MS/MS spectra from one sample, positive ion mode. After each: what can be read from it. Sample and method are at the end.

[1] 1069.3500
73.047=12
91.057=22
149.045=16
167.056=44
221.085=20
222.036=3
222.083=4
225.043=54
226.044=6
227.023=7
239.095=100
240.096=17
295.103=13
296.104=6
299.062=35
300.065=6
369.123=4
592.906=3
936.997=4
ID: Reads as siloxane background ion. RT = 10.8 min

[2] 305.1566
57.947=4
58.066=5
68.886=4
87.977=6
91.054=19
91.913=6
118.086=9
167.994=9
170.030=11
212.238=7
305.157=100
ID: Low-mass fragments fit 118.086 C5H12NO2+, 91.054 C7H7+, 58.066 C3H8N+. Commonly read as 91.054 (benzyl or tropylium), though other structures fit. Formula: undetermined. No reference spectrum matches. RT = 11.7 min

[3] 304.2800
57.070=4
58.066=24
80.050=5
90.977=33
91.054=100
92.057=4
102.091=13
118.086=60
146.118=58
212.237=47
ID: Low-mass fragments fit 102.091 C5H12NO+, 91.054 C7H7+, 58.066 C3H8N+. Commonly read as 91.054 (benzyl or tropylium), though other structures fit. Formula: undetermined. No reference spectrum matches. RT = 11.8 min

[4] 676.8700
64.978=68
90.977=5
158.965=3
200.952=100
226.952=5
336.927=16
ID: Reads as inorganic or metal-containing ion. RT = 11.8 min

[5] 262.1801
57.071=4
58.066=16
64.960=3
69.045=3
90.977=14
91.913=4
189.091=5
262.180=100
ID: The ion is C16H24NO2+. A better scan would help confirm this. RT = 11.8 min.
Annotated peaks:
  m/z 57.071 C4H9+
  m/z 58.066 C3H8N+
  m/z 189.091 C12H13O2+ loss of C4H11N
  m/z 262.180 C16H24NO2+ (precursor)
Chance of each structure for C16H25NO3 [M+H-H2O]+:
  Axomadol, COc1cccc(C2(O)CC(O)CCC2CN(C)C)c1: 0.27
  other: 0.73

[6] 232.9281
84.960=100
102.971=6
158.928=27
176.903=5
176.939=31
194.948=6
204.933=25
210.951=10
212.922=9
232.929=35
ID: Reads as inorganic or metal-containing ion. RT = 12.0 min

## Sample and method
Species: Rattus norvegicus
MS platform: Q Exactive
Preparation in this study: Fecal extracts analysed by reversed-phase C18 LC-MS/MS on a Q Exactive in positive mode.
Sample: treatment: prebiotic diet; setting: chronic disruption of rhythms; material: feces
Dataset: ONR Primary - Rat - fecal
Tags: ONR, Stool, metabolomics, sleep, GNPS
